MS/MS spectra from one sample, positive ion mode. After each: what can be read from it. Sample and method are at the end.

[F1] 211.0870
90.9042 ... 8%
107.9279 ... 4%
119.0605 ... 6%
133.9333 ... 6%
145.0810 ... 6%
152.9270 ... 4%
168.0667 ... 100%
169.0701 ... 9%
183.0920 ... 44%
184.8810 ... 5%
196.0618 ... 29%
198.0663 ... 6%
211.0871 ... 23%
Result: Likely formula C13H10N2O ([M+H]+, ion C13H11N2O+). A better scan would help confirm this. Estimated probability 0.85. Retention time: 111 s.
Ranked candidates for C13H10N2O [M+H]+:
  Pyocyanin, C[n+]1c2ccccc2nc2c([O-])cccc21 0.21
  1-Methoxyphenazine, COc1cccc2nc3ccccc3nc12 0.03
  none of these 0.76
Peak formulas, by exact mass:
  119.0605: C7H7N2+ (loss of C6H4O)
  168.0667: C11H8N2+•
  183.0920: C12H11N2+ (loss of CO)
  196.0618: C12H8N2O+•
  211.0871: C13H11N2O+ precursor

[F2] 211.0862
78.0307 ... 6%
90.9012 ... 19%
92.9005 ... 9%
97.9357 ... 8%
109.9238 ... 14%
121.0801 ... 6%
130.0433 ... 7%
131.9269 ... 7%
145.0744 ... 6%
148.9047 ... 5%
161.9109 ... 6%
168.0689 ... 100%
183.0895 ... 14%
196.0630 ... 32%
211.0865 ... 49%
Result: The ion is C13H11N2O+. A better scan would help confirm this. Retention time: 115 s.

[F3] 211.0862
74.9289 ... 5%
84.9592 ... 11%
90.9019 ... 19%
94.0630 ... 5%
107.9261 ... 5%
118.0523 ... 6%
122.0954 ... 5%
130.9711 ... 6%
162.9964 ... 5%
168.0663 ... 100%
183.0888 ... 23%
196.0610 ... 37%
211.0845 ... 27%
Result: Likely formula C13H10N2O ([M+H]+, ion C13H11N2O+). Some main peaks are unassigned, so the spectrum may be mixed. Retention time: 116 s.

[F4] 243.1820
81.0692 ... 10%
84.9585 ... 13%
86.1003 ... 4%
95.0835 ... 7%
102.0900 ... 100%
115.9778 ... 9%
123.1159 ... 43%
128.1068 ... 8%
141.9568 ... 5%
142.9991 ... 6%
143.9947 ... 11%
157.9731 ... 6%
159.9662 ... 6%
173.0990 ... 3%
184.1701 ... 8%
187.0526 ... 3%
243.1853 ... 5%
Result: Small ions: 128.1068 C7H14NO+, 123.1159 C9H15+, 81.0692 C6H9+. Formula: undetermined. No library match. Retention time: 119 s.

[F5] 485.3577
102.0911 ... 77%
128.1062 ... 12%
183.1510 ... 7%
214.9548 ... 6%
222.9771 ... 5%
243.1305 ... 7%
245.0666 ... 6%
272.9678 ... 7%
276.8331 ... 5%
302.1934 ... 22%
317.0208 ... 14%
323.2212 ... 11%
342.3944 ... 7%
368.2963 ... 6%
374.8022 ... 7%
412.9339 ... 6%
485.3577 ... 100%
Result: Best ion formula, uncertain: C26H49N2O6+. Estimated probability 0.76. Retention time: 122 s.
Ranked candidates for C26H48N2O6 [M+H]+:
  CC1(C)CC(OC(=O)CCC(=O)OC2CC(C)(C)N(CCO)C(C)(C)C2)CC(C)(C)N1CCO 0.13
  CC(O)N1C(C)(C)CC(OC(=O)CCC(=O)OC2CC(C)(C)N(C(C)O)C(C)(C)C2)CC1(C)C 0.11
  CCON1C(C)(C)CC(OC(=O)CCC(=O)OC2CC(C)(C)N(OCC)C(C)(C)C2)CC1(C)C 0.08
  none of these 0.68
Peak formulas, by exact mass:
  102.0911: C5H12NO+
  128.1062: C7H14NO+
  323.2212: C19H31O4+
  485.3577: C26H49N2O6+ precursor

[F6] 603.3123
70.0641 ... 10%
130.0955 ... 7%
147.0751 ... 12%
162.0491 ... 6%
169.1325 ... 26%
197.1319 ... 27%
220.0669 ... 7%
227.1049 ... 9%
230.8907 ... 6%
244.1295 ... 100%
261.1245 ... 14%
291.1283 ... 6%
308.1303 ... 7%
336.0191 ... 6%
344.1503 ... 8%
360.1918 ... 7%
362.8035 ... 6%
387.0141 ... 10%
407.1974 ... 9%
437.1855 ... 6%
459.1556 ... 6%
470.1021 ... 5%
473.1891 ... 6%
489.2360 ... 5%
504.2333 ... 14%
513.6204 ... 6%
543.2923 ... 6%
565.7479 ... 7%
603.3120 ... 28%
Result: Tentatively CC(C)C(N)C(=O)N1CCCC1C(=O)NC(Cc1ccc(O)cc1)C(=O)N1CCCC1C(=O)NC(CCC(N)=O)C(=O)O or a related isomer (C29H42N6O8, [M+H]+). Likely class: Polypeptides. A better scan would help confirm this. Estimated probability 0.67. Retention time: 133 s.
Ranked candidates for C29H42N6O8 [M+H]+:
  CC(C)C(N)C(=O)N1CCCC1C(=O)NC(Cc1ccc(O)cc1)C(=O)N1CCCC1C(=O)NC(CCC(N)=O)C(=O)O 0.67
  none of these 0.33
Peak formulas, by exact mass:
  70.0641: C4H8N+
  147.0751: C5H11N2O3+
  169.1325: C9H17N2O+
  197.1319: C15H17+
  220.0669: C5H10N5O5+
  244.1295: C10H18N3O4+
  261.1245: C17H15N3+•
  291.1283: C10H19N4O6+
  336.0191: C11H6N5O8+
  360.1918: C19H26N3O4+
  504.2333: C25H34N3O8+ (loss of C4H9N3)
  543.2923: C27H39N6O6+ (loss of C2H4O2)
  603.3120: C29H43N6O8+ precursor

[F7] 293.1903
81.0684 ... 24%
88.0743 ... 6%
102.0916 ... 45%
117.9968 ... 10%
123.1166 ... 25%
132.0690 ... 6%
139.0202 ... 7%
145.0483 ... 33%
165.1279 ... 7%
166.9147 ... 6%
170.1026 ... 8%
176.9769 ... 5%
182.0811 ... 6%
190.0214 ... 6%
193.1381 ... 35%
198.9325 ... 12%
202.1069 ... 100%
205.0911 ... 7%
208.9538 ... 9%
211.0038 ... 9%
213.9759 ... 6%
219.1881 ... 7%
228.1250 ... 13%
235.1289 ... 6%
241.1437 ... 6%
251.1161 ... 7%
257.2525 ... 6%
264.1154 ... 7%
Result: Small ions: 123.1166 C9H15+, 102.0916 C5H12NO+. Formula: undetermined. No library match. Retention time: 141 s.

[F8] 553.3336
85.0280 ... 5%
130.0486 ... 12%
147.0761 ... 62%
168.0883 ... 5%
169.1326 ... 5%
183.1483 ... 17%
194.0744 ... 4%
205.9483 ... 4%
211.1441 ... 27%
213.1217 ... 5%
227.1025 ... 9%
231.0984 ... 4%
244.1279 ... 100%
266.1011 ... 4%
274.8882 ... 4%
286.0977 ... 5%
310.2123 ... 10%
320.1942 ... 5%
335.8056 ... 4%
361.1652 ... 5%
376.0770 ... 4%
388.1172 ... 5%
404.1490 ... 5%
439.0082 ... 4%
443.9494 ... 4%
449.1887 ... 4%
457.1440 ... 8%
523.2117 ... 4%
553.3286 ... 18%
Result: Tentatively CC(C)CC(N)C(=O)N1CCCC1C(=O)NC(C(=O)N1CCCC1C(=O)NC(CCC(N)=O)C(=O)O)C(C)C or a related isomer (C26H44N6O7, [M+H]+). Estimated probability 0.50. Retention time: 145 s.
Ranked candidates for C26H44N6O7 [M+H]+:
  CC(C)CC(N)C(=O)N1CCCC1C(=O)NC(C(=O)N1CCCC1C(=O)NC(CCC(N)=O)C(=O)O)C(C)C 0.50
  CCC(C)C(N)C(=O)N1CCCC1C(=O)NC(C(=O)N1CCCC1C(=O)NC(CCC(N)=O)C(=O)O)C(C)C (in silico) 0.07
  none of these 0.43
Peak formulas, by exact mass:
  85.0280: C4H5O2+
  147.0761: C5H11N2O3+
  168.0883: C6H10N5O+
  169.1326: C9H17N2O+
  183.1483: C10H19N2O+
  211.1441: C11H19N2O2+
  231.0984: C10H11N6O+
  244.1279: C10H18N3O4+
  286.0977: C18H12N3O+
  310.2123: C16H28N3O3+
  361.1652: C20H25O6+
  553.3286: C26H45N6O7+ precursor

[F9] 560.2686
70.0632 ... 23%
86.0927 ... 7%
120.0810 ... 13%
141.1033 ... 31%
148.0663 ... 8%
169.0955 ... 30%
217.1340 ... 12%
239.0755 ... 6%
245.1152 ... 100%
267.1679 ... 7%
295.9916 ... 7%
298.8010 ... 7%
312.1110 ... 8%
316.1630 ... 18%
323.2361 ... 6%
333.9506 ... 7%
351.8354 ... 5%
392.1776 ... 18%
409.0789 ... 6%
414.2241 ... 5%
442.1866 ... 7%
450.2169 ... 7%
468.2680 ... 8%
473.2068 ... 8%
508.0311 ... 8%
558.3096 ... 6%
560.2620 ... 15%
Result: Likely CC(N)C(=O)N1CCCC1C(=O)NC(Cc1ccccc1)C(=O)N1CCCC1C(=O)NC(CCC(=O)O)C(=O)O or a close isomer (C27H37N5O8, [M+H]+). Estimated probability 0.72. Retention time: 156 s.
Ranked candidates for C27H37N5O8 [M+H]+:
  CC(N)C(=O)N1CCCC1C(=O)NC(Cc1ccccc1)C(=O)N1CCCC1C(=O)NC(CCC(=O)O)C(=O)O 0.72
  none of these 0.28
Peak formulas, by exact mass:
  120.0810: C8H10N+
  169.0955: C6H11N5O+•
  217.1340: C13H17N2O+
  316.1630: C17H22N3O3+
  323.2361: C23H31O+
  392.1776: C14H26N5O8+

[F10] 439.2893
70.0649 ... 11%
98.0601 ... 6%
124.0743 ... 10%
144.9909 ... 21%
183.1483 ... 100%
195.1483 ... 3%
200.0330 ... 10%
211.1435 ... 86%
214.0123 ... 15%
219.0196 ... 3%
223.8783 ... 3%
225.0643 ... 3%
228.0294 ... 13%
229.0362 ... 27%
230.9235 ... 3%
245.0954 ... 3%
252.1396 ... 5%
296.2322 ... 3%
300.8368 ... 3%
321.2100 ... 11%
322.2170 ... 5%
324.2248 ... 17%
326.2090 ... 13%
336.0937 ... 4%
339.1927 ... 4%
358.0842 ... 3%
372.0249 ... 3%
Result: Likely formula C22H38N4O5 ([M+H]+, ion C22H39N4O5+). A better scan would help confirm this. Estimated probability 0.72. Retention time: 179 s.
Peak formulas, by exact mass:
  70.0649: C4H8N+
  98.0601: C5H8NO+
  183.1483: C10H19N2O+
  200.0330: C11H6NO3+
  211.1435: C11H19N2O2+

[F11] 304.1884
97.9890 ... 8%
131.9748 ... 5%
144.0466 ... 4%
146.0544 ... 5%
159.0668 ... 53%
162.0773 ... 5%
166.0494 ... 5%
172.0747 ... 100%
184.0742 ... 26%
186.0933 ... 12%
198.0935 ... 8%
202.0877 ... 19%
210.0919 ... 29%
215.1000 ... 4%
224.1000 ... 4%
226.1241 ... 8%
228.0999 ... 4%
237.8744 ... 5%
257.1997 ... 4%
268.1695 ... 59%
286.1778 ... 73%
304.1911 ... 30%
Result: Losses from the precursor: H2O to 286.1778. Formula candidates: C18H26NO3+ 0.85. Top candidate: [M+H]+ of C18H25NO3. Assuming C18H26NO3+: assigned ions: 286.1778 C18H24NO2+, 268.1695 C18H22NO+, 172.0747 C11H10NO+, 166.0494 C8H8NO3+. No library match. Retention time: 224 s.

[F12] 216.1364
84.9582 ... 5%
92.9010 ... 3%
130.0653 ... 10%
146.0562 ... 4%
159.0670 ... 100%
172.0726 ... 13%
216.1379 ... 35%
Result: Likely formula C14H17NO ([M+H]+, ion C14H18NO+). A better scan would help confirm this. Estimated probability 0.77. Retention time: 240 s.
Ranked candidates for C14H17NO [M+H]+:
  Pseudane V, CCCCCc1cc(=O)c2ccccc2[nH]1 0.46
  none of these 0.54
Peak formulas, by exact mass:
  130.0653: C9H8N+ (loss of C5H10O)
  159.0670: C10H9NO+•
  216.1379: C14H18NO+ precursor

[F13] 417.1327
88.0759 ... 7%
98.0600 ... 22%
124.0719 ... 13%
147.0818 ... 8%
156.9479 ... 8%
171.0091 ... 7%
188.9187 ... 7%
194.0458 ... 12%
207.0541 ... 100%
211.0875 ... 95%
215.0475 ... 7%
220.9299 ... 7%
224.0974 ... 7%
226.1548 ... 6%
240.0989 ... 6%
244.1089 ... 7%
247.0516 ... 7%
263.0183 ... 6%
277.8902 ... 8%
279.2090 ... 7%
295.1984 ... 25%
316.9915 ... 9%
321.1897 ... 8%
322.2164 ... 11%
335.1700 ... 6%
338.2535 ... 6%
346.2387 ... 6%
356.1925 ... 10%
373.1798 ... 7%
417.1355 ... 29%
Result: Small ions: 98.0600 C5H8NO+, 88.0759 C4H10NO+. Formula: undetermined. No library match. Retention time: 266 s.

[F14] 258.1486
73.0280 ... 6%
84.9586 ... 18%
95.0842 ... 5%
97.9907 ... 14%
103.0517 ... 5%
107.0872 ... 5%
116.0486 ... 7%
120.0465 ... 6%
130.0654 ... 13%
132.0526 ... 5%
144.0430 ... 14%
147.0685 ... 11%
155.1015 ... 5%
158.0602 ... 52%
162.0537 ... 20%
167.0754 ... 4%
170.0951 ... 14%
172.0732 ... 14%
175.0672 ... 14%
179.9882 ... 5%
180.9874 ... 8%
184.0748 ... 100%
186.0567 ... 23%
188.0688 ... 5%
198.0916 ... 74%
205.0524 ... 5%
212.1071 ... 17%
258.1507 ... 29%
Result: Losses from the precursor: C2H6O to 212.1071. Formula candidates: C16H20NO2+ 0.82. Top candidate: [M+H]+ of C16H19NO2. Assuming C16H20NO2+: assigned ions: 212.1071 C14H14NO+, 198.0916 C13H12NO+, 184.0748 C12H10NO+, 170.0951 C12H12N+, 162.0537 C9H8NO2+, 158.0602 C10H8NO+, 144.0430 C9H6NO+, 130.0654 C9H8N+, 116.0486 C8H6N+, 73.0280 C3H5O2+. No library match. Retention time: 296 s.

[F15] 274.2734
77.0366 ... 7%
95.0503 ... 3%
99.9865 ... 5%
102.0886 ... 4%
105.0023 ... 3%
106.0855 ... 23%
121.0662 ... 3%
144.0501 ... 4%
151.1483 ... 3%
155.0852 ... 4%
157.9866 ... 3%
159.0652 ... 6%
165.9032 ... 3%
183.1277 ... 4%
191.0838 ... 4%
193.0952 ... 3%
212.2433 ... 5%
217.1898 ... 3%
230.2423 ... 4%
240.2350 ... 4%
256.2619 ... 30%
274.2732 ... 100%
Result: The ion is C16H36NO2+. Retention time: 303 s.

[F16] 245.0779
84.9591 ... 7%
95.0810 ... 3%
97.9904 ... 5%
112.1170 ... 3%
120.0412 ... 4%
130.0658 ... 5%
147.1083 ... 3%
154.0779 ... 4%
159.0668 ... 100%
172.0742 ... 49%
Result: The ion is C12H14NaO4+. Another ion of the same compound would help confirm this. Retention time: 315 s.

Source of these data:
Organism or sample type: Pseudomonas aeruginosa
Instrument: impact
Sample metadata: time: 72 h; strain: PAO1; medium: SCFM1 with 0.5% porcine gastric mucin
Title: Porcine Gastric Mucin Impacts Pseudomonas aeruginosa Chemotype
Tags: mucin, porcine gastric mucin, artificial sputum medium, ASM
Repository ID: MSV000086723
